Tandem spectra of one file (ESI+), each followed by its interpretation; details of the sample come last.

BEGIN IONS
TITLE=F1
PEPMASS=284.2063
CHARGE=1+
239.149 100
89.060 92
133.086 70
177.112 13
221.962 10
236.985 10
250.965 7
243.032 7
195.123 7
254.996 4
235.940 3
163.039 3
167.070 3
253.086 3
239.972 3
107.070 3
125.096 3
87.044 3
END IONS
Neutral losses: C2H7N to 239.149. [M+NH4]+ of C12H26O6; best candidate, uncertain: 3,6,9,12,15-Pentaoxaheptadecan-1-ol, CCOCCOCCOCCOCCOCCO. Class: Organooxygen compounds. Eluted at 0.8 min.
Chance of each structure for C12H26O6 [M+NH4]+: 3,6,9,12,15-Pentaoxaheptadecan-1-ol, CCOCCOCCOCCOCCOCCO (0.53); not listed (0.47)

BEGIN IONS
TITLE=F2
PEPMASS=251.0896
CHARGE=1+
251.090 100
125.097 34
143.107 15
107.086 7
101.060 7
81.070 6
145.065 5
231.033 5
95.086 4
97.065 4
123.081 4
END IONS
Low-mass fragments fit 143.107 C8H15O2+, 125.097 C8H13O+, 107.086 C8H11+, 101.060 C5H9O2+, 81.070 C6H9+. Eluted at 1.0 min.

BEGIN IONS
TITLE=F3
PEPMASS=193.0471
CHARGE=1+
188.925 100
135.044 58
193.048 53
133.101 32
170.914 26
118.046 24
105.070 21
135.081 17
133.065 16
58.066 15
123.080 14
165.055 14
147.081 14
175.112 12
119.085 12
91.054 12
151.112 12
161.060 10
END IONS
Tentative composition C8H10NaO4+. Much of the strong signal is not assigned to this ion. Eluted at 0.9 min.

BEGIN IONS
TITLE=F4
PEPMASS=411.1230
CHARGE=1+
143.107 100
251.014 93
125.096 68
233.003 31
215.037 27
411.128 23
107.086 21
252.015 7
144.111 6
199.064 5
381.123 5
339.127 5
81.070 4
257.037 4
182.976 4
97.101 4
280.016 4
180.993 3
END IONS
Low-mass fragments fit 143.107 C8H15O2+, 125.096 C8H13O+, 107.086 C8H11+. Eluted at 0.9 min.

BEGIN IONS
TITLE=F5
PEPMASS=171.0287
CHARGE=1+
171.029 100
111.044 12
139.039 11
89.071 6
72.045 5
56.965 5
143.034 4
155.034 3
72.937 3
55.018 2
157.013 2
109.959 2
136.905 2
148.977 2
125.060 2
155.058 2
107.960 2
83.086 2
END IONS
Neutral losses: CO to 143.034. C7H7O5+; most likely C7H6O5 as [M+H]+. No structure assigned. Eluted at 1.0 min.

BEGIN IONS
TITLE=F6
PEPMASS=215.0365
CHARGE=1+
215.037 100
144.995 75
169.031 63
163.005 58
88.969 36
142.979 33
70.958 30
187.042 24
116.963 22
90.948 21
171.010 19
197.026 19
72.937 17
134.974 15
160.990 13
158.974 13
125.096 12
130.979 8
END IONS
Reads as iron adduct ion (FeC8H15O3+). Eluted at 0.9 min.

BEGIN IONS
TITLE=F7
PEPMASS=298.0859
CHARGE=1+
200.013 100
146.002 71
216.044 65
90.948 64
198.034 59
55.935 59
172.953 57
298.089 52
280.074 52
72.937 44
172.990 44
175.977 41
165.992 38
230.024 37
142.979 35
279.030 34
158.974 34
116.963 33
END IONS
Reads as iron adduct ion (FeC12H19N4Na+). Eluted at 0.9 min.

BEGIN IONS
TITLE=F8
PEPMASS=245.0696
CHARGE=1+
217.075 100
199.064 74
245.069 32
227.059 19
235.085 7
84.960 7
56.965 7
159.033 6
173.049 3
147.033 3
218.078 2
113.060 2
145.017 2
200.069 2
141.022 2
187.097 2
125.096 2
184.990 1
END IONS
Likely metal adduct ion. Eluted at 1.0 min.

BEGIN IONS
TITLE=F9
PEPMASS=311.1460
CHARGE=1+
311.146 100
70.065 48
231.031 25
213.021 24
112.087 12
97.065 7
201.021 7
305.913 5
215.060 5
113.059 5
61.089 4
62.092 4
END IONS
Low-mass fragments fit 112.087 C5H10N3+, 97.065 C6H9O+, 70.065 C4H8N+. Often a marker: 70.065 (proline immonium); isomers are possible. Eluted at 1.0 min.

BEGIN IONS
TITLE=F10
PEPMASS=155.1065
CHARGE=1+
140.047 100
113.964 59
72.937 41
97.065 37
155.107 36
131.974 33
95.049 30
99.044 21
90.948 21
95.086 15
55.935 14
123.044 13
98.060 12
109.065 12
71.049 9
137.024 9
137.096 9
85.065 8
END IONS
Neutral losses: C2H6O to 109.065, C4H8 to 99.044, C2H4O2 to 95.086. C9H15O2+; most likely C9H14O2 as [M+H]+. No structure assigned. Much of the strong signal is not assigned to this ion. Eluted at 0.8 min.

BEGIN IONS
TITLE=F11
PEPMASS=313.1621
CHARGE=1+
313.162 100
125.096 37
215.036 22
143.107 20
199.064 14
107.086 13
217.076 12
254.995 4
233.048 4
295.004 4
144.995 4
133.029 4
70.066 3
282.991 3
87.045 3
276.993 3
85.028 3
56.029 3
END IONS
Tentative composition C14H26NaO6+. This spectrum alone may not be enough to confirm it. Eluted at 0.9 min.

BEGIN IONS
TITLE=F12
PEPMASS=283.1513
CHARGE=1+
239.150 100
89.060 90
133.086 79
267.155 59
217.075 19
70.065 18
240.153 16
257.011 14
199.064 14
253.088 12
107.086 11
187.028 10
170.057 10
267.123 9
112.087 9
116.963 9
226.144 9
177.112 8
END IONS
Low-mass fragments fit 133.086 C6H13O3+, 112.087 C5H10N3+, 107.086 C8H11+, 89.060 C4H9O2+, 70.065 C4H8N+. Often a marker: 133.086 (polyethylene glycol unit), 89.060 (polyethylene glycol unit), 70.065 (proline immonium); isomers are possible. Candidate ion formulas, none certain: C11H19N6O3+ (50% of fragment height). Eluted at 1.0 min.

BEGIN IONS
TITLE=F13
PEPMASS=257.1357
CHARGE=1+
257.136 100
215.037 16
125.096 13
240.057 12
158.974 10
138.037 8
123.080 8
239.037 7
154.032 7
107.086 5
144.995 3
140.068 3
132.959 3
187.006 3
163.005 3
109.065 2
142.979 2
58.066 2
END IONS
Low-mass fragments fit 107.086 C8H11+, 58.066 C3H8N+. Eluted at 0.8 min.

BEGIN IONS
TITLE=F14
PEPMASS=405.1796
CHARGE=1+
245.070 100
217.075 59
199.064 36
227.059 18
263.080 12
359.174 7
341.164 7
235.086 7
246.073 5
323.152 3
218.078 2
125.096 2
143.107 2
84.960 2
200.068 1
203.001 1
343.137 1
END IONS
Candidate ion formulas, none certain: C16H29N4O6S+ (96% of fragment height). Eluted at 0.9 min.

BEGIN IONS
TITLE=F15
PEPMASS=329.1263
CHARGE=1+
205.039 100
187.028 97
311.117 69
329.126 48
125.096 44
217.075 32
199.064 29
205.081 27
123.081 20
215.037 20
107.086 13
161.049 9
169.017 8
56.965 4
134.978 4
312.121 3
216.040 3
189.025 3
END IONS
Neutral losses: H2O to 311.117. Low-mass fragments fit 125.096 C8H13O+, 123.081 C8H11O+, 107.086 C8H11+. Eluted at 0.9 min.

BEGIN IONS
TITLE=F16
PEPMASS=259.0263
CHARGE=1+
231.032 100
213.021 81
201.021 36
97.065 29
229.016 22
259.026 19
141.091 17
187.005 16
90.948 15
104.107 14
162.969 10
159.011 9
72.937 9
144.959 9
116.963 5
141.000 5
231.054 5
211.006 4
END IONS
Reads as iron adduct ion (FeC9H15O5+). Eluted at 1.0 min.

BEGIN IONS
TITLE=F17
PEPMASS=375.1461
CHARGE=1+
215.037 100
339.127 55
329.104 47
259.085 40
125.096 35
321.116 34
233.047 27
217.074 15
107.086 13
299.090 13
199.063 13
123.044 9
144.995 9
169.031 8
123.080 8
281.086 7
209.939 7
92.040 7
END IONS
Neutral losses: C2H6O to 329.104, 3 H2O to 321.116. Low-mass fragments fit 125.096 C8H13O+, 123.044 C7H7O2+, 107.086 C8H11+. Eluted at 0.9 min.

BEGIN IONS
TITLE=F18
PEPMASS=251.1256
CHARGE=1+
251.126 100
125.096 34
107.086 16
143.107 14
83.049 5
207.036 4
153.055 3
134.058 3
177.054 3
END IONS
Tentative composition C12H20NaO4+. A better scan would help confirm this. Eluted at 1.0 min.

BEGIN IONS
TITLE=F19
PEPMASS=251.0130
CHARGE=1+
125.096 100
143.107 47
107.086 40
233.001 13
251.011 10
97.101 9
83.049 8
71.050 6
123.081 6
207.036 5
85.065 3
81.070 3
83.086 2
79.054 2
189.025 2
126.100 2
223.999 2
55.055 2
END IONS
Not annotated. Eluted at 0.9 min.

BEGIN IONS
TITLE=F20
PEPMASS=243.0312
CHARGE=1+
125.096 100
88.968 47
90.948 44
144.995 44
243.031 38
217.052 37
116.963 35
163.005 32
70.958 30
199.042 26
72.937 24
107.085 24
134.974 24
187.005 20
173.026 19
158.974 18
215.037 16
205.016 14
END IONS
Reads as iron adduct ion (FeC9H15O4+). Eluted at 0.8 min.

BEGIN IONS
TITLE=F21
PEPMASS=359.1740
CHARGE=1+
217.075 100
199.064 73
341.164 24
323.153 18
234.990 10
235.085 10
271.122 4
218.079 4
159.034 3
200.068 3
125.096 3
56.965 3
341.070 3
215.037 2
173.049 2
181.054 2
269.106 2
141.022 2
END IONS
Neutral losses: H2O to 341.164, 2 H2O to 323.153. Candidate ion formulas, none certain: C14H33O6P2+ (78% of fragment height); C15H27N4O4S+ (83% of fragment height). Top candidate: [M+H]+ of C14H32O6P2. Eluted at 0.8 min.

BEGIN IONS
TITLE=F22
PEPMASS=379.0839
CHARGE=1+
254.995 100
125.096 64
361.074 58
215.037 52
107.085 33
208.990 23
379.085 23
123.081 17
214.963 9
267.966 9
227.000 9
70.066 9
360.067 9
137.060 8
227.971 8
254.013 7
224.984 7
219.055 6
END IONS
Neutral losses: H2O to 361.074. Low-mass fragments fit 137.060 C8H9O2+, 125.096 C8H13O+, 123.081 C8H11O+, 107.085 C8H11+, 70.066 C4H8N+. Candidate ion formulas, none certain: C21H16ClN2O3+ (87% of fragment height). Eluted at 0.8 min.

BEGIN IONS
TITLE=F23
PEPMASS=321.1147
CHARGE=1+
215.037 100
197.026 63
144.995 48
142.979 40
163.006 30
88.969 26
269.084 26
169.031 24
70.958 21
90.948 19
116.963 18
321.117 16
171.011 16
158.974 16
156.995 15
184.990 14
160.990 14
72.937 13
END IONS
Reads as iron adduct ion (FeC16H25O3+). Eluted at 0.9 min.

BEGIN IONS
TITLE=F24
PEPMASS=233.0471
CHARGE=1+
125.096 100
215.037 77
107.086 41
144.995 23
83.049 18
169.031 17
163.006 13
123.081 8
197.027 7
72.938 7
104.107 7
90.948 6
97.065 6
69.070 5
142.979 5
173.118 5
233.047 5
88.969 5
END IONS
Reads as iron adduct ion (FeC8H17O4+). Eluted at 0.9 min.

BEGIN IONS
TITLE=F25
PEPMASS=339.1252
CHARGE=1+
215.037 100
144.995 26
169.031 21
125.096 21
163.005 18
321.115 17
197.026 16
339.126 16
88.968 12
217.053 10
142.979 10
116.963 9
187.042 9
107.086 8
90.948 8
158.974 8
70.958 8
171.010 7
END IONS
Reads as iron adduct ion (FeC16H27O4+). Eluted at 0.8 min.

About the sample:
MS platform: Q Exactive
Method: C18 RP-UHPLC Q Exactive positive
Run type: blank
Title: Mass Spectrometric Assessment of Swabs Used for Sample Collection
